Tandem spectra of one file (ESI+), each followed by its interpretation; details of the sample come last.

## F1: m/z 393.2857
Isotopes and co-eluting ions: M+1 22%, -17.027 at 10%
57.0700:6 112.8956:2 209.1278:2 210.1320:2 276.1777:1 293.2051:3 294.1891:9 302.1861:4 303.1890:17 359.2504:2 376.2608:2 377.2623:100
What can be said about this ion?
Ion C21H37N4O3+, likely [M+NH4]+ of C21H33N3O3; structure open. Some main peaks are unassigned, so the spectrum may be mixed. Retention 4.3 min. Collision energy 40.

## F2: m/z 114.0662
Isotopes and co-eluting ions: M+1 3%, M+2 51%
72.0442:1[C3H6NO+] 86.0713:14[C3H8N3+] 96.0908:1 114.0662:100[precursor]
Which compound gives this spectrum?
Ion C4H8N3O+, likely [M+H]+ of C4H7N3O; structure open. Retention 4.0 min. Collision energy 40.
Possible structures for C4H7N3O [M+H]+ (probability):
- Creatinine, CN1CC(=O)NC1=N: 27%
- not listed: 73%

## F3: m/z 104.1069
58.0654:61[C3H8N+] 60.0809:18[C3H10N+] 61.0814:4 69.0338:4 84.0126:3 86.0599:9 87.0440:22 104.1069:100[precursor]
What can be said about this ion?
Tentatively Choline, C[N+](C)(C)CCO (C5H14NO, [M]+). Likely class: Organonitrogen compounds. The spectrum may be mixed. Retention 3.7 min. Collision energy 40.
Possible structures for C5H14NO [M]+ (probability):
- Choline, C[N+](C)(C)CCO: 59%
- not listed: 41%

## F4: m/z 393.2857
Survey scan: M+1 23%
57.0701:5[C4H9+] 209.1283:6[C11H17N2O2+] 275.1747:2 292.2018:6[C16H26N3O2+] 293.1859:11[C16H25N2O3+] 302.1860:18 358.2494:3 376.2589:100[C21H34N3O3+]
What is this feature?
Tentatively CC(C)(C)C(=O)Nc1cc(NC(=O)C(C)(C)C)cc(NC(=O)C(C)(C)C)c1 (C21H33N3O3, [M+NH4]+). Likely class: Benzene and substituted derivatives. Retention 3.6 min. Collision energy 40.
Possible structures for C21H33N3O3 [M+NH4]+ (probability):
- CC(C)(C)C(=O)Nc1cc(NC(=O)C(C)(C)C)cc(NC(=O)C(C)(C)C)c1: 65%
- N-[3,5-bis(2-methylbutanoylamino)phenyl]-2-methylbutanamide, CCC(C)C(=O)Nc1cc(NC(=O)C(C)CC)cc(NC(=O)C(C)CC)c1: 5%
- not listed: 30%

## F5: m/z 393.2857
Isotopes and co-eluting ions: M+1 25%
57.0701:6[C4H9+] 209.1281:5[C11H17N2O2+] 210.1124:1 275.1759:2 292.2018:7[C16H26N3O2+] 293.1856:12[C16H25N2O3+] 302.1859:18 358.2496:3 376.2590:100[C21H34N3O3+]
Which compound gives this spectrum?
Tentatively CC(C)(C)C(=O)Nc1cc(NC(=O)C(C)(C)C)cc(NC(=O)C(C)(C)C)c1 (C21H33N3O3, [M+NH4]+). Retention 4.3 min. Collision energy 40.
Possible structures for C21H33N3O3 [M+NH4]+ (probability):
- CC(C)(C)C(=O)Nc1cc(NC(=O)C(C)(C)C)cc(NC(=O)C(C)(C)C)c1: 65%
- N-[3,5-bis(2-methylbutanoylamino)phenyl]-2-methylbutanamide, CCC(C)C(=O)Nc1cc(NC(=O)C(C)CC)cc(NC(=O)C(C)CC)c1: 5%
- not listed: 30%

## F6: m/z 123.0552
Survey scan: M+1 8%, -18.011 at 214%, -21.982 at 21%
80.0494:11[C5H6N+] 96.0442:3[C5H6NO+] 106.0277:2[C6H4NO+] 123.0552:100[precursor]
Identity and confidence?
[M+H]+ of C6H6N2O, probably Nicotinamide, NC(=O)c1cccnc1. Likely class: Pyridines and derivatives. Retention 3.7 min. Collision energy 40.
Possible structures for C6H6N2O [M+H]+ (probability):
- Nicotinamide, NC(=O)c1cccnc1: 88%
- not listed: 12%

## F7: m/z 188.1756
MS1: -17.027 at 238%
72.0807:100[C4H10N+] 100.0755:81[C5H10NO+] 108.9310:7 125.0961:8 142.1224:8[C8H16NO+] 171.1488:12[C9H19N2O+]
Which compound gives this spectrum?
[M+H]+ of C9H21N3O; probably N1-Acetylspermidine, CC(=O)NCCCNCCCCN or a near isomer. Likely class: Carboximidic acids and derivatives. Retention 4.2 min. Collision energy 40.
Possible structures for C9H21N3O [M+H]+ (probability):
- N1-Acetylspermidine, CC(=O)NCCCNCCCCN: 35%
- not listed: 65%

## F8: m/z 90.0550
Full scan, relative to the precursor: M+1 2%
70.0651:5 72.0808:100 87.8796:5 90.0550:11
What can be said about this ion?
Tentative composition C3H8NO2+. May be an in-source fragment. Some main peaks are unassigned, so the spectrum may be mixed. Retention 4.0 min. Collision energy 40.

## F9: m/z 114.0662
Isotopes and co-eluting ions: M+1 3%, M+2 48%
65.9709:1 79.0542:1 86.0712:16[C3H8N3+] 96.0806:1 114.0662:100[precursor]
What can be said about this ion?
Ion C4H8N3O+, likely [M+H]+ of C4H7N3O; structure open. Retention 4.2 min. Collision energy 40.
Possible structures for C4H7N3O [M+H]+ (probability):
- Creatinine, CN1CC(=O)NC1=N: 11%
- not listed: 89%

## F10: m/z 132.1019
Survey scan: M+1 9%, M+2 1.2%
69.0700:6[C5H9+] 86.0964:100[C5H12N+] 132.1020:3[precursor]
Which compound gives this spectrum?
Tentatively Isoleucine, CCC(C)C(N)C(=O)O or a related isomer (C6H13NO2, [M+H]+). Likely class: Carboxylic acids and derivatives. Retention 3.7 min. Collision energy 40.
Possible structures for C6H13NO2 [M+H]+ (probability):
- Isoleucine, CCC(C)C(N)C(=O)O: 53%
- Leucine, CC(C)CC(N)C(=O)O: 9%
- Norleucine, CCCCC(N)C(=O)O: 3%
- not listed: 35%

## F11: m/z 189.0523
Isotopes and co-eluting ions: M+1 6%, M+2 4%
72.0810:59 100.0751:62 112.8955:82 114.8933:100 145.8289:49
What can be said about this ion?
Ion formula C6H14KO4+; adduct and structure open. This ion alone may not settle the call. Some main peaks are unassigned, so the spectrum may be mixed. Retention 4.3 min. Collision energy 40.

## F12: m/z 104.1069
58.0654:46[C3H8N+] 60.0809:12[C3H10N+] 65.9576:2 69.0335:4 86.0599:7 87.0440:18 91.0560:2 104.1069:100[precursor]
Which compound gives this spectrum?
Tentatively Choline, C[N+](C)(C)CCO (C5H14NO, [M]+). Likely class: Organonitrogen compounds. The spectrum may be mixed. Retention 4.2 min. Collision energy 40.
Possible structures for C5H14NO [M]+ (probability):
- Choline, C[N+](C)(C)CCO: 59%
- not listed: 41%

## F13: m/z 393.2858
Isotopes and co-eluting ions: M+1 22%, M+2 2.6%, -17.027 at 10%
57.0701:6[C4H9+] 209.1282:5[C11H17N2O2+] 275.1747:2 292.2019:6[C16H26N3O2+] 293.1856:12[C16H25N2O3+] 302.1860:19 358.2489:3 376.2591:100[C21H34N3O3+]
Best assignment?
Tentatively CC(C)(C)C(=O)Nc1cc(NC(=O)C(C)(C)C)cc(NC(=O)C(C)(C)C)c1 (C21H33N3O3, [M+NH4]+). Likely class: Benzene and substituted derivatives. Retention 3.9 min. Collision energy 40.
Possible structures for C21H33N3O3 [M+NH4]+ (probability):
- CC(C)(C)C(=O)Nc1cc(NC(=O)C(C)(C)C)cc(NC(=O)C(C)(C)C)c1: 65%
- N-[3,5-bis(2-methylbutanoylamino)phenyl]-2-methylbutanamide, CCC(C)C(=O)Nc1cc(NC(=O)C(C)CC)cc(NC(=O)C(C)CC)c1: 5%
- not listed: 30%

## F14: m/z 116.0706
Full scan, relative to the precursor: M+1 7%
58.0653:2 70.0652:100[C4H8N+] 116.0706:29[precursor]
Identity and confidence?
Tentatively Proline, O=C(O)C1CCCN1 (C5H9NO2, [M+H]+). Likely class: Carboxylic acids and derivatives. Retention 3.8 min. Collision energy 40.
Possible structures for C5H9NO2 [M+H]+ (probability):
- Proline, O=C(O)C1CCCN1: 61%
- not listed: 39%

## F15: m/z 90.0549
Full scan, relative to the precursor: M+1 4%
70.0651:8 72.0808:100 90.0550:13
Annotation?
Ion formula C3H8NO2+; adduct and structure open. Some main peaks are unassigned, so the spectrum may be mixed. Retention 4.2 min. Collision energy 40.

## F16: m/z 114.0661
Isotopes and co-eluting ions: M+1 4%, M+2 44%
66.0258:1 69.9025:1 72.0442:1[C3H6NO+] 86.0712:16[C3H8N3+] 114.0662:100[precursor]
What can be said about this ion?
Ion C4H8N3O+, likely [M+H]+ of C4H7N3O; structure open. Retention 3.6 min. Collision energy 40.
Possible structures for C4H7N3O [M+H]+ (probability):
- Creatinine, Cn1cc(O)nc1N: 15%
- not listed: 85%

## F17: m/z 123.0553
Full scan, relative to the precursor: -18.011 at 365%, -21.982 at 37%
69.8837:1 78.8940:1 79.0177:3[C5H3O+] 80.0495:9[C5H6N+] 88.0236:2 90.0977:1 96.0442:2[C5H6NO+] 123.0552:100[precursor]
What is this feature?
[M+H]+ of C6H6N2O, probably Nicotinamide, NC(=O)c1cccnc1. Likely class: Pyridines and derivatives. Retention 4.0 min. Collision energy 40.
Possible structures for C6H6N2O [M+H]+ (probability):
- Nicotinamide, NC(=O)c1cccnc1: 80%
- not listed: 20%

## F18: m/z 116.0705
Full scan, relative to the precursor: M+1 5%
58.0653:1 70.0652:100[C4H8N+] 116.0705:30[precursor]
Identity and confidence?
Tentatively Proline, O=C(O)C1CCCN1 (C5H9NO2, [M+H]+). Likely class: Carboxylic acids and derivatives. Retention 3.6 min. Collision energy 40.
Possible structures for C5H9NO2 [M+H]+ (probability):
- Proline, O=C(O)C1CCCN1: 61%
- not listed: 39%

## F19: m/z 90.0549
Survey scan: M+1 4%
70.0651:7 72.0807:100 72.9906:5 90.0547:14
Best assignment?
Tentative composition C3H8NO2+. Some main peaks are unassigned, so the spectrum may be mixed. Retention 3.8 min. Collision energy 40.

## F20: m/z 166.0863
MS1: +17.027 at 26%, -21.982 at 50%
120.0808:100[C8H10N+] 124.0868:9
Annotation?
Ion C9H12NO2+, likely [M+H]+ of C9H11NO2; structure open. This scan alone may not settle the call. Retention 4.2 min. Collision energy 40.
Possible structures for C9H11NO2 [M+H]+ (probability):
- Atrolactamide, CC(O)(C(N)=O)c1ccccc1: 16%
- not listed: 84%

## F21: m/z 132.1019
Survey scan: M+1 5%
69.0699:6[C5H9+] 86.0964:100[C5H12N+] 132.1014:3[precursor]
Which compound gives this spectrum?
Tentatively Isoleucine, CCC(C)C(N)C(=O)O or a related isomer (C6H13NO2, [M+H]+). Retention 3.9 min. Collision energy 40.
Possible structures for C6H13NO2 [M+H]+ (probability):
- Isoleucine, CCC(C)C(N)C(=O)O: 53%
- Leucine, CC(C)CC(N)C(=O)O: 9%
- Norleucine, CCCCC(N)C(=O)O: 3%
- not listed: 35%

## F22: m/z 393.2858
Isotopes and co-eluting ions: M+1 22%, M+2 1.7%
57.0701:6[C4H9+] 209.1283:6[C11H17N2O2+] 275.1759:2 292.2016:7[C16H26N3O2+] 293.1857:12[C16H25N2O3+] 302.1861:18 358.2484:2 376.2591:100[C21H34N3O3+]
Identity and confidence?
Tentatively CC(C)(C)C(=O)Nc1cc(NC(=O)C(C)(C)C)cc(NC(=O)C(C)(C)C)c1 (C21H33N3O3, [M+NH4]+). Likely class: Benzene and substituted derivatives. Retention 4.1 min. Collision energy 40.
Possible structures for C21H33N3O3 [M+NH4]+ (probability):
- CC(C)(C)C(=O)Nc1cc(NC(=O)C(C)(C)C)cc(NC(=O)C(C)(C)C)c1: 65%
- N-[3,5-bis(2-methylbutanoylamino)phenyl]-2-methylbutanamide, CCC(C)C(=O)Nc1cc(NC(=O)C(C)CC)cc(NC(=O)C(C)CC)c1: 5%
- not listed: 30%

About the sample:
Organism: Homo sapiens
MS platform: Thermo Q Exactive Plus Orbitrap
Material: peripheral blood myeloid cells
Clinical group: glioblastoma
Run details: treatment: PBMC; chromatography: HILIC; Water''s Xbridge amide (100 x 3mm, 3.5 um)
Project: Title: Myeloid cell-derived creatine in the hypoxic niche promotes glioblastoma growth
